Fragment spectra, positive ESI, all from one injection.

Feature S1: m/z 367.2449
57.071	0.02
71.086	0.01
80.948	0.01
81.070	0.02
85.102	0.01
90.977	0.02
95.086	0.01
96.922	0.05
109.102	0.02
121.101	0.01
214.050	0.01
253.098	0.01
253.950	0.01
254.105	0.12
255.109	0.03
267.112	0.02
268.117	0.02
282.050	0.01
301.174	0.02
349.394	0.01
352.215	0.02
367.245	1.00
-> Tentative composition C19H36NaO5+. Another ion of the same compound would help confirm this. Retention time: 5.1 min.

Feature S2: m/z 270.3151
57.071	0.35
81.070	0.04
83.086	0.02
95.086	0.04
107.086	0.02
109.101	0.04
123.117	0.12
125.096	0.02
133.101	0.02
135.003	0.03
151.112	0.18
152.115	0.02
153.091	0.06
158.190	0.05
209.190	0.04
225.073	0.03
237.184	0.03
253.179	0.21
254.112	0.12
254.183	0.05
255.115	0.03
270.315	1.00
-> The ion is C18H40N+. Retention time: 5.1 min.

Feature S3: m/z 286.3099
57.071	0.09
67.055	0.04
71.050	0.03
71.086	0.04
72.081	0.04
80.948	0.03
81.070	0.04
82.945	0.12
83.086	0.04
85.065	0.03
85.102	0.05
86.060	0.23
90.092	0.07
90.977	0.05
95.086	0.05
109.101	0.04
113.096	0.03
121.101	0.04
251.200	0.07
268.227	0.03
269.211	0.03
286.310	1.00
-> The ion is C18H40NO+. Retention time: 5.1 min.

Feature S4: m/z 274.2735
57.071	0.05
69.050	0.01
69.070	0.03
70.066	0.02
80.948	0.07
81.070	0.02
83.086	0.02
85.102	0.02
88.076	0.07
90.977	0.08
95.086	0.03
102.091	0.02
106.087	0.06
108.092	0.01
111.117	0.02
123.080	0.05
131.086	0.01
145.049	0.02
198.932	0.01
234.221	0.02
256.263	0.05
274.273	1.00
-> The ion is C16H36NO2+. Retention time: 5.1 min.

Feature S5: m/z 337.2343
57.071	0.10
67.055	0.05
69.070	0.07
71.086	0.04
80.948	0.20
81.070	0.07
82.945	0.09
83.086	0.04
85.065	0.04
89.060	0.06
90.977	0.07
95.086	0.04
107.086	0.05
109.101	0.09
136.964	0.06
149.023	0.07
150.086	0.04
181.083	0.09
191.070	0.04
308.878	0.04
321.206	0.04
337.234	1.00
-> C18H34NaO4+; most likely C18H34O4 as [M+Na]+. No structure assigned. Another ion of the same compound would help confirm this. Retention time: 5.1 min.
Annotated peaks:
57.071: C4H9+
67.055: C5H7+
69.070: C5H9+
71.086: C5H11+
81.070: C6H9+
83.086: C6H11+
85.065: C5H9O+
95.086: C7H11+
107.086: C8H11+
109.101: C8H13+
181.083: C8H14NaO3+
337.234: C18H34NaO4+ precursor

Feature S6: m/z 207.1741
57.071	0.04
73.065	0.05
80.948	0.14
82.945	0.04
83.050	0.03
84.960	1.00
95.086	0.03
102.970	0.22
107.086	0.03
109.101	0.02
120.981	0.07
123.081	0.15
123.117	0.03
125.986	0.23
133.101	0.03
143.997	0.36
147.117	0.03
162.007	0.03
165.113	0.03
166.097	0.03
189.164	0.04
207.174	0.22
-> Tentative composition C14H23O+. The call may need more than this one scan. Much of the strong signal is not assigned to this ion. Retention time: 5.2 min.

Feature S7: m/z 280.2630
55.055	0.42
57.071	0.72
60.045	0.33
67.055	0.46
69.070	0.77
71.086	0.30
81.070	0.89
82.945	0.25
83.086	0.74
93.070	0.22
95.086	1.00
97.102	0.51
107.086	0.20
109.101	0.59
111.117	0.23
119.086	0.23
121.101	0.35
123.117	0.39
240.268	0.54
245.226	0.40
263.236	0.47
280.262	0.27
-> The ion is C18H34NO+. Likely class: Fatty Acyls. Retention time: 5.2 min.
Annotated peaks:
55.055: C4H7+
57.071: C4H9+
60.045: C2H6NO+
67.055: C5H7+
69.070: C5H9+
71.086: C5H11+
81.070: C6H9+
83.086: C6H11+
93.070: C7H9+
95.086: C7H11+
97.102: C7H13+
107.086: C8H11+
109.101: C8H13+
111.117: C8H15+
119.086: C9H11+
121.101: C9H13+
123.117: C9H15+
245.226: C18H29+
280.262: C18H34NO+ precursor

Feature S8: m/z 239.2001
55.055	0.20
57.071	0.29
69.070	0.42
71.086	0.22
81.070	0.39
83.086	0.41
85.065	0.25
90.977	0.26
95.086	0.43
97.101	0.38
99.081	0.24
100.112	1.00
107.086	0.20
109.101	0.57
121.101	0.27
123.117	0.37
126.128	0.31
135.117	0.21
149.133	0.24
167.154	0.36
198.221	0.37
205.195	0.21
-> The ion is C15H27O2+. Retention time: 5.2 min.
Annotated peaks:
55.055: C4H7+
57.071: C4H9+
69.070: C5H9+
71.086: C5H11+
81.070: C6H9+
83.086: C6H11+
85.065: C5H9O+
95.086: C7H11+
97.101: C7H13+
99.081: C6H11O+
107.086: C8H11+
109.101: C8H13+
121.101: C9H13+
123.117: C9H15+
135.117: C10H15+
149.133: C11H17+

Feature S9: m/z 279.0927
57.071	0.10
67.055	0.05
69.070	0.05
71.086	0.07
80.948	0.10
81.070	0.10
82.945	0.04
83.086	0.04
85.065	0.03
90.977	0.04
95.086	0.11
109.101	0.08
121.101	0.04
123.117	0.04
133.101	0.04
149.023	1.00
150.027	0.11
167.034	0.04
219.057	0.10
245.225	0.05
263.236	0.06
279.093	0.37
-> The ion is C18H16OP+. Much of the strong signal is not assigned to this ion. Retention time: 5.2 min.

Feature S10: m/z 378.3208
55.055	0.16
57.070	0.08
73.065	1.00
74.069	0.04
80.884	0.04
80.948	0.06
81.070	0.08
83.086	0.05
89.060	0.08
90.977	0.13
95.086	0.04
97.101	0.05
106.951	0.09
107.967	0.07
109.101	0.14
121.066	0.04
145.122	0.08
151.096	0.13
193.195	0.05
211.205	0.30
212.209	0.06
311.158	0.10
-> C20H44NO5+; most likely C20H40O5 as [M+NH4]+. No structure assigned. Retention time: 5.2 min.
Annotated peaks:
55.055: C4H7+
57.070: C4H9+
73.065: C4H9O+
81.070: C6H9+
83.086: C6H11+
97.101: C7H13+
109.101: C8H13+
145.122: C8H17O2+
151.096: C6H15O4+
193.195: C14H25+

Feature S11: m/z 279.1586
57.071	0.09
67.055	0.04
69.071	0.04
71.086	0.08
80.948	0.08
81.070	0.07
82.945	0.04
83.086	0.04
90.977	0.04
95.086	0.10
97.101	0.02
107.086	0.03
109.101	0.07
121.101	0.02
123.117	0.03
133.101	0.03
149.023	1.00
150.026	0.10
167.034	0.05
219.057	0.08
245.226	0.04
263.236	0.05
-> C16H23O4+; most likely C16H22O4 as [M+H]+. No structure assigned. Retention time: 5.2 min.
Possible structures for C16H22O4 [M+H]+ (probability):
Dibutyl phthalate, CCCCOC(=O)c1ccccc1C(=O)OCCCC: 0.30
Diisobutyl phthalate, CC(C)COC(=O)c1ccccc1C(=O)OCC(C)C: 0.08
something else: 0.62
Annotated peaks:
57.071: C4H9+
69.071: C5H9+
71.086: C5H11+
81.070: C6H9+
95.086: C7H11+
109.101: C8H13+
149.023: C8H5O3+
167.034: C8H7O4+

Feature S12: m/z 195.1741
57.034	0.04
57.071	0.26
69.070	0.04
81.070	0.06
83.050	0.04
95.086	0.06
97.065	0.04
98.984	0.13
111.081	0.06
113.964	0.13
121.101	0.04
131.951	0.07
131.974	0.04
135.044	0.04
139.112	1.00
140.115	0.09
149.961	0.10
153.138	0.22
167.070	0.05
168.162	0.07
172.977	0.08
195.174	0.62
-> C13H23O+; most likely C13H22O as [M+H]+. No structure assigned. Retention time: 5.2 min.
Annotated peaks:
57.071: C4H9+
69.070: C5H9+
81.070: C6H9+
95.086: C7H11+
111.081: C7H11O+
121.101: C9H13+
139.112: C9H15O+
195.174: C13H23O+ precursor

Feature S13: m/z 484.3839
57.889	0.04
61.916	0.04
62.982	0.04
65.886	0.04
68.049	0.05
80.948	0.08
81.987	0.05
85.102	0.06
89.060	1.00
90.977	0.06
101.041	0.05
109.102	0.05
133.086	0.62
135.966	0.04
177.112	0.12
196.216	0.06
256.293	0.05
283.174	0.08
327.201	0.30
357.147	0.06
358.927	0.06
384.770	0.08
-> C24H54NO8+; most likely C24H50O8 as [M+NH4]+. No structure assigned. Likely class: Organooxygen compounds. Retention time: 5.2 min.
Possible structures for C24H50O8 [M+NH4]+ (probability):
CCCCCCCCC(C)OCCOCCOCCOCCOCCOCCOCCO (in silico): 0.07
CCCCCCCCCCOCCOCCOCCOCCOCCOCCOCCO: 0.05
CCCCCCC(CCC)OCCOCCOCCOCCOCCOCCOCCO: 0.05
CCCCCC(CCCC)OCCOCCOCCOCCOCCOCCOCCO: 0.04
CCCCCCCC(CC)OCCOCCOCCOCCOCCOCCOCCO (in silico): 0.03
something else: 0.76
Annotated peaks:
85.102: C6H13+
89.060: C4H9O2+
109.102: C8H13+
133.086: C6H13O3+
177.112: C8H17O4+

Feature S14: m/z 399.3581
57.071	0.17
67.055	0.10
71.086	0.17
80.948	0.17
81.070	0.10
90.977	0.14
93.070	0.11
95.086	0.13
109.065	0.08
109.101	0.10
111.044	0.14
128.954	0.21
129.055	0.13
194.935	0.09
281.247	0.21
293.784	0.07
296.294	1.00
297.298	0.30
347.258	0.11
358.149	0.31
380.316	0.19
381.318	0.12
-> C23H47N2O3+; most likely C23H46N2O3 as [M+H]+. No structure assigned. Retention time: 5.2 min.

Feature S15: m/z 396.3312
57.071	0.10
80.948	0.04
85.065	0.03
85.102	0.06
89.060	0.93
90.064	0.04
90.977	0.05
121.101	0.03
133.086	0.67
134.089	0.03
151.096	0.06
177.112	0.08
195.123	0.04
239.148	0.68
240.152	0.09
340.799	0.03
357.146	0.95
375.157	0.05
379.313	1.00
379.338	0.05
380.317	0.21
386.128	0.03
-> C20H46NO6+; most likely C20H42O6 as [M+NH4]+. No structure assigned. Retention time: 5.2 min.
Possible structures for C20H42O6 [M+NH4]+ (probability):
2-[2-[2-[2-(2-decoxyethoxy)ethoxy]ethoxy]ethoxy]ethanol, CCCCCCCCCCOCCOCCOCCOCCOCCO: 0.45
CCCCCCC(C)CCOCCOCCOCCOCCOCCO: 0.07
CCC(C)CCCCCCOCCOCCOCCOCCOCCO: 0.06
CC(C)CCCC(C)CCOCCOCCOCCOCCOCCO: 0.05
CC(C)CCCCCCCOCCOCCOCCOCCOCCO: 0.03
something else: 0.34
Annotated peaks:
57.071: C4H9+
85.102: C6H13+
89.060: C4H9O2+
133.086: C6H13O3+
151.096: C6H15O4+
177.112: C8H17O4+
239.148: C10H23O6+

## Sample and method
Mass spectrometer: Q Exactive
Study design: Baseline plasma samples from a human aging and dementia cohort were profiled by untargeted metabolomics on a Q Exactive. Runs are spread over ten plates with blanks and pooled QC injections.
Sample metadata: run type: blank
Data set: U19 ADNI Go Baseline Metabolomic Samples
Keywords: plasma
Accession: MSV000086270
